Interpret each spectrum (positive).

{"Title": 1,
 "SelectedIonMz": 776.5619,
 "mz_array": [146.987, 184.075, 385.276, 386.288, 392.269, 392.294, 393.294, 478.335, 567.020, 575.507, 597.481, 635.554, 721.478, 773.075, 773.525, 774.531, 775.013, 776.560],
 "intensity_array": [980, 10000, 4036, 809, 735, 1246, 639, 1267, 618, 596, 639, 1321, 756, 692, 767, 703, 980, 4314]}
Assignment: Best ion formula, uncertain: C45H79NO7P+. Likely class: Glycerophospholipids. Estimated probability 0.71. RT 8.1 min.
Peak assignments: 478.335 C24H49NO6P+ | 575.507 C37H67O4+ | 635.554 C40H76O3P+ | 776.560 precursor

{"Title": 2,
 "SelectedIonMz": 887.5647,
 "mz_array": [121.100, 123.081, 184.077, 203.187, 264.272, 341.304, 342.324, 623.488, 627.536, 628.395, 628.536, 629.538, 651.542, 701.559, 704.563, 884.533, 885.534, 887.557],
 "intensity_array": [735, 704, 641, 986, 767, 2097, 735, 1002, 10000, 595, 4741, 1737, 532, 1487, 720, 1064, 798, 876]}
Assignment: Likely the lipid PI 38:4 (C47H83O13P, [M+H]+). Estimated probability 0.76. RT 8.4 min.
Peak assignments: 121.100 C9H13+ | 123.081 C8H11O+ | 341.304 C21H41O3+ | 627.536 C41H71O4+ | 887.557 precursor

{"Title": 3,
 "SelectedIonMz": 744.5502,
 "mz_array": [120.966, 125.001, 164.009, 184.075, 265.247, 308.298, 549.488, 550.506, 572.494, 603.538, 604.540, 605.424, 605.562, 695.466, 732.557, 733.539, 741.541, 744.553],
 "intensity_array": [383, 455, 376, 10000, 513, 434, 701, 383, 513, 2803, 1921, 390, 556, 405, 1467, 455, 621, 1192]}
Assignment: Best ion formula, uncertain: C41H79NO8P+. Likely class: Glycerophospholipids. Estimated probability 0.81. RT 8.1 min.
Peak assignments: 125.001 C2H6O4P+ | 308.298 C20H38NO+ | 549.488 C35H65O4+ | 603.538 C39H71O4+ | 604.540 C35H75NO4P+ | 744.553 precursor

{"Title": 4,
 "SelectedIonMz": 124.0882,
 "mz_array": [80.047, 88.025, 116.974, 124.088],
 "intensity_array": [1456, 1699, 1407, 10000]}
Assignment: Best ion formula, uncertain: C6H10N3+. This scan alone may not settle the call. RT 8.1 min.

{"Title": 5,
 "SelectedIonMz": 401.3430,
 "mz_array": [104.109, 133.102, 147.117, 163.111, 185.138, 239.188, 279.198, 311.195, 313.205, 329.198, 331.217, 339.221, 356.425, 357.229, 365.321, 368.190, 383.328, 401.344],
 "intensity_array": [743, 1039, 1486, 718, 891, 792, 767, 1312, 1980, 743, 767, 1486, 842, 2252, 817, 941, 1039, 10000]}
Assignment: Best ion formula, uncertain: C27H45O2+. RT 8.3 min.

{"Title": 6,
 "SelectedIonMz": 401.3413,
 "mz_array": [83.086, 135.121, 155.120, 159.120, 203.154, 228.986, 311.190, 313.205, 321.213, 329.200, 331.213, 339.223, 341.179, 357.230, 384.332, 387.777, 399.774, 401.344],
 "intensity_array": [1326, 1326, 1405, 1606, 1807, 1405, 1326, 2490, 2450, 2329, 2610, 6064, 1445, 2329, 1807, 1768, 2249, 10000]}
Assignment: Best ion formula, uncertain: C27H45O2+. Some main peaks are unassigned, so the spectrum may be mixed. RT 8.4 min.

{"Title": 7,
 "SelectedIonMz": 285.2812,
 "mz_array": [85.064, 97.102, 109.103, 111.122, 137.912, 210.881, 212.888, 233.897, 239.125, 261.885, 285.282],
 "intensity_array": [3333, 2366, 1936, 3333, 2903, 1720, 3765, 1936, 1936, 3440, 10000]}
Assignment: Best ion formula, uncertain: C18H37O2+. This scan alone may not settle the call. RT 8.5 min.

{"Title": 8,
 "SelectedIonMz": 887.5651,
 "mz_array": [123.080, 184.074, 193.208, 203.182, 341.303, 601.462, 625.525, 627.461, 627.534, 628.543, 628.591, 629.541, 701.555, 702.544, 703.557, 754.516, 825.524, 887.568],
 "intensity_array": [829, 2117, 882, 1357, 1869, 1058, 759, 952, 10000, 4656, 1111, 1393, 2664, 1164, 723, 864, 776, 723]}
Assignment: Likely the lipid PI 38:4 (C47H83O13P, [M+H]+). Estimated probability 0.75. RT 8.3 min.
Peak assignments: 123.080 C8H11O+ | 341.303 C21H41O3+ | 601.462 C34H66O6P+ | 825.524 C45H78O11P+ (loss of C2H6O2) | 887.568 precursor

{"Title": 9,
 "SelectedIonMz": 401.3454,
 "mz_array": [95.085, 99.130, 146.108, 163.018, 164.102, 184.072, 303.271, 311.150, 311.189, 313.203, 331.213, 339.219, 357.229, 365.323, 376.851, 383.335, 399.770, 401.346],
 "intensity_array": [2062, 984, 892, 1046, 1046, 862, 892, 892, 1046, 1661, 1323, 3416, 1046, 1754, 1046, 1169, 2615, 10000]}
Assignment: Best ion formula, uncertain: C27H45O2+. This scan alone may not settle the call. RT 8.2 min.

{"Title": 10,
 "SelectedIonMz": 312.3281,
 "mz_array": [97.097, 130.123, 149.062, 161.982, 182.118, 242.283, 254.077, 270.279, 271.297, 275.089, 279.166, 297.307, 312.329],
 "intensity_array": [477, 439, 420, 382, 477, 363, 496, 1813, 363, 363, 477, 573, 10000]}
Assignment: Best ion formula, uncertain: C20H42NO+. This scan alone may not settle the call. Estimated probability 0.87. RT 8.3 min.
Peak assignments: 130.123 C7H16NO+ | 242.283 C16H36N+ (loss of C4H6O) | 270.279 C17H36NO+ (loss of C3H6) | 271.297 C18H39O+ (loss of C2H3N) | 312.329 precursor
Chance of each structure for C20H41NO [M+H]+: N-propylheptadecanamide, CCCCCCCCCCCCCCCCC(=O)NCCC 0.10 | N-tridecylheptanamide, CCCCCCCCCCCCCNC(=O)CCCCCC 0.05 | N-propan-2-ylheptadecanamide, CCCCCCCCCCCCCCCCC(=O)NC(C)C 0.05 | something else 0.80

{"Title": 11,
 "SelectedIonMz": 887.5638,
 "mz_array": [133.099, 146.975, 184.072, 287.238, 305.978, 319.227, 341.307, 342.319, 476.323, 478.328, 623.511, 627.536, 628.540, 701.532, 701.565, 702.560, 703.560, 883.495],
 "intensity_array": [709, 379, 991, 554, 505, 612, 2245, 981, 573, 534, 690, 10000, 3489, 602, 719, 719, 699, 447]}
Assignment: Ion C47H84O13P+, likely [M+H]+ of C47H83O13P; structure open. Likely class: Glycerophospholipids. Estimated probability 0.75. RT 8.5 min.
Peak assignments: 287.238 C20H31O+ | 319.227 C20H31O3+ | 341.307 C21H41O3+ | 627.536 C41H71O4+

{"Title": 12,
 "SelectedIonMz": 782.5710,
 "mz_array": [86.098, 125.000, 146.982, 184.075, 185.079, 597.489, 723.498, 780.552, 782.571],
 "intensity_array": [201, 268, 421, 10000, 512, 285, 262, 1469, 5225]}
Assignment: Best ion formula, uncertain: C44H81NO8P+. Likely class: Glycerophospholipids. Estimated probability 0.70. RT 8.2 min.

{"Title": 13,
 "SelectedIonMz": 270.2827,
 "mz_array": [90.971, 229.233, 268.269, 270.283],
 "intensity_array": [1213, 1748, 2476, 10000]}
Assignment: Best ion formula, uncertain: C17H36NO+. This scan alone may not settle the call. RT 8.2 min.

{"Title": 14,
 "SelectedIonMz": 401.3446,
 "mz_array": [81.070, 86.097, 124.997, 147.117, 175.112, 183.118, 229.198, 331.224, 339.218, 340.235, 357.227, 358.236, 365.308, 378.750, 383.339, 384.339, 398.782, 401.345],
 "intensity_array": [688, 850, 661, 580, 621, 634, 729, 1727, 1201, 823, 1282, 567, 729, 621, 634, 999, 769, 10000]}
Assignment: Small ions: 86.097 C5H12N+. Possible markers: 86.097 (leucine or isoleucine immonium). No confident formula. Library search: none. RT 8.3 min.

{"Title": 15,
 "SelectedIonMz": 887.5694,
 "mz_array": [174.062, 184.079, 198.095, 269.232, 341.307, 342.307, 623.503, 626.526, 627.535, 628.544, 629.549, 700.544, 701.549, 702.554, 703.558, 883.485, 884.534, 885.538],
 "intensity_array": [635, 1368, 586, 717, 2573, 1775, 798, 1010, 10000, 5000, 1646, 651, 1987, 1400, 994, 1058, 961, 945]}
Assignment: Likely the lipid PI 38:4 (C47H83O13P, [M+H]+). Estimated probability 0.75. RT 8.3 min.
Peak assignments: 341.307 C21H41O3+ | 701.549 C40H78O7P+

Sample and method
Sample origin: Mus musculus
Mass spectrometer: maXis
Study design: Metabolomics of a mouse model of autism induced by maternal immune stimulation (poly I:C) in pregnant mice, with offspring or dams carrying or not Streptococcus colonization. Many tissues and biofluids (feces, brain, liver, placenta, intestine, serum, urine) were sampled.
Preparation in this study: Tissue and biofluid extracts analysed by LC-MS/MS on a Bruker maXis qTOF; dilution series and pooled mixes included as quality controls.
This injection: treatment: saline, Streptococcus; material: fetal brain
Title: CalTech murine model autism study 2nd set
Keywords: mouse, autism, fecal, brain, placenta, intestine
